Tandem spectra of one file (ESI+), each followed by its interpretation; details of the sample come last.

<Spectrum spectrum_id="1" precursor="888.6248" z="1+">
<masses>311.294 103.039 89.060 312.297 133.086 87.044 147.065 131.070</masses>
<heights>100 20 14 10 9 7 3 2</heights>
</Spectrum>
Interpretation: [M+NH4]+ of C44H86O16; a weak lead is CCCCCCCCCCCCCCCCCC(=O)OCCOCCOCCOCCOCCOCCOCCOCCOCCOCCOCCOCCOCC(=O)O or something close to it. Likely class: Carboxylic acids and derivatives. (p = 0.68). It comes off at 8.4 min.
Peaks: m/z 87.044 C4H7O2+; m/z 89.060 C4H9O2+; m/z 103.039 C4H7O3+; m/z 311.294 C20H39O2+
Structure candidates for C44H86O16 [M+NH4]+, most likely first: CCCCCCCCCCCCCCCCCC(=O)OCCOCCOCCOCCOCCOCCOCCOCCOCCOCCOCCOCCOCC(=O)O (68%); not listed (32%)

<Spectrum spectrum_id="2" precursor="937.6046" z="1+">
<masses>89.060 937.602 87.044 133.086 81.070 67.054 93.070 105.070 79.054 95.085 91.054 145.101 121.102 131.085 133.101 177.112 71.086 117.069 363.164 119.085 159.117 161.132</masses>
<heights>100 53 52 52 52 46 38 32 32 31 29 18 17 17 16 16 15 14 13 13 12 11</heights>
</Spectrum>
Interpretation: C46H90NaO17+; most likely C46H90O17 as [M+Na]+. No structure assigned. Likely class: Carboxylic acids and derivatives. Another ion of the same compound would help confirm this. (p = 0.88). It comes off at 8.4 min.
Peaks: m/z 67.054 C5H7+; m/z 71.086 C5H11+; m/z 79.054 C6H7+; m/z 81.070 C6H9+; m/z 87.044 C4H7O2+; m/z 89.060 C4H9O2+; m/z 91.054 C7H7+; m/z 93.070 C7H9+; m/z 95.085 C7H11+; m/z 105.070 C8H9+; m/z 117.069 C9H9+; m/z 119.085 C9H11+; m/z 121.102 C9H13+; m/z 131.085 C10H11+; m/z 145.101 C11H13+; m/z 159.117 C12H15+; m/z 161.132 C12H17+; m/z 177.112 C8H17O4+; m/z 937.602 C46H90NaO17+ precursor

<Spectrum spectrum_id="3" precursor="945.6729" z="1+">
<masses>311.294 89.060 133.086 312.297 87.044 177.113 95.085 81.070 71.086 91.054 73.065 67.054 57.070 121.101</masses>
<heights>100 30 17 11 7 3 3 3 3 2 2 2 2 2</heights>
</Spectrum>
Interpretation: Best ion formula, uncertain: C48H97O17+. (p = 0.80). It comes off at 8.4 min.
Peaks: m/z 87.044 C4H7O2+; m/z 89.060 C4H9O2+; m/z 311.294 C20H39O2+

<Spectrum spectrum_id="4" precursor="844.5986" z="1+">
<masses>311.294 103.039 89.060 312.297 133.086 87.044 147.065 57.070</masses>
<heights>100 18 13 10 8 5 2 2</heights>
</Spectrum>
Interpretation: [M+NH4]+ of C42H82O15; a weak lead is CCCCCCCCCCCCCCCCCC(=O)OCCOCCOCCOCCOCCOCCOCCOCCOCCOCCOCCOCC(=O)O or something close to it. Likely class: Carboxylic acids and derivatives. (p = 0.69). It comes off at 8.4 min.
Peaks: m/z 87.044 C4H7O2+; m/z 89.060 C4H9O2+; m/z 103.039 C4H7O3+; m/z 311.294 C20H39O2+
Structure candidates for C42H82O15 [M+NH4]+, most likely first: CCCCCCCCCCCCCCCCCC(=O)OCCOCCOCCOCCOCCOCCOCCOCCOCCOCCOCCOCC(=O)O (69%); not listed (31%)

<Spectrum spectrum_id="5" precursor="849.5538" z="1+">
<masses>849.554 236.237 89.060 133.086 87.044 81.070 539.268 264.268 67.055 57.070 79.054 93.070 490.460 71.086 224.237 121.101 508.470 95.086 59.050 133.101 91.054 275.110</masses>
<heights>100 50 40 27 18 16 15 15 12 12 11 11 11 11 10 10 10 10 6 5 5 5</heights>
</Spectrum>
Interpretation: C42H82NaO15+; most likely C42H82O15 as [M+Na]+. No structure assigned. A better scan would help confirm this. (p = 0.87). It comes off at 8.4 min.
Peaks: m/z 57.070 C4H9+; m/z 59.050 C3H7O+; m/z 67.055 C5H7+; m/z 71.086 C5H11+; m/z 79.054 C6H7+; m/z 81.070 C6H9+; m/z 87.044 C4H7O2+; m/z 89.060 C4H9O2+; m/z 91.054 C7H7+; m/z 93.070 C7H9+; m/z 95.086 C7H11+; m/z 121.101 C9H13+; m/z 275.110 C10H20NaO7+; m/z 849.554 C42H82NaO15+ precursor
Structure candidates for C42H82O15 [M+Na]+, most likely first: CCCCCCCCCCCCCCCCCC(=O)OCCOCCOCCOCCOCCOCCOCCOCCOCCOCCOCCOCC(=O)O (39%); not listed (61%)

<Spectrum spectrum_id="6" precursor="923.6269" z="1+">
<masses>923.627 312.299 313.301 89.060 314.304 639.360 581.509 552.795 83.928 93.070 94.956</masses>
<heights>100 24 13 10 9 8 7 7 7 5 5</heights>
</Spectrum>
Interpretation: Best ion formula, uncertain: C46H92NaO16+. A better scan would help confirm this. It comes off at 8.4 min.

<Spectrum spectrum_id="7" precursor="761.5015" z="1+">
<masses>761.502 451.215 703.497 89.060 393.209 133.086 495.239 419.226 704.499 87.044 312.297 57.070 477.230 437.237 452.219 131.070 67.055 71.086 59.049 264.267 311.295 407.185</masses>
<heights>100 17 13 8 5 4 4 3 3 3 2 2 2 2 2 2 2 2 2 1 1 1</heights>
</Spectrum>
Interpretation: Likely CCCCCCCCCCCCCCCCCC(=O)OCCOCCOCCOCCOCCOCCOCCOCCOCCOCC(=O)O or a close isomer (C38H74O13, [M+Na]+). (p = 0.74). It comes off at 8.4 min.
Peaks: m/z 57.070 C4H9+; m/z 59.049 C3H7O+; m/z 67.055 C5H7+; m/z 71.086 C5H11+; m/z 87.044 C4H7O2+; m/z 89.060 C4H9O2+; m/z 131.070 C6H11O3+; m/z 311.295 C20H39O2+; m/z 393.209 C16H34NaO9+; m/z 451.215 C18H36NaO11+; m/z 477.230 C20H38NaO11+; m/z 495.239 C20H40NaO12+; m/z 761.502 C38H74NaO13+ precursor
Structure candidates for C38H74O13 [M+Na]+, most likely first: CCCCCCCCCCCCCCCCCC(=O)OCCOCCOCCOCCOCCOCCOCCOCCOCCOCC(=O)O (74%); not listed (26%)

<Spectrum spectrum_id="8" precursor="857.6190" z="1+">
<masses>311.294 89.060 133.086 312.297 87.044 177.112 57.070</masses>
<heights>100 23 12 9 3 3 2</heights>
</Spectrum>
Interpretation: Best ion formula, uncertain: C44H89O15+. (p = 0.73). It comes off at 8.4 min.
Peaks: m/z 89.060 C4H9O2+; m/z 311.294 C20H39O2+

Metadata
Organism: Homo sapiens
MS platform: Q Exactive
Study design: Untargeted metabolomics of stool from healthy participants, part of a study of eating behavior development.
Clinical group: healthy
Extract: ethanol-water (9:1)
Method: C18 RP-UHPLC, Q Exactive, positive mode
Material: stool
Data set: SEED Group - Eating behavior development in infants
Tags: Metabolomics
Repository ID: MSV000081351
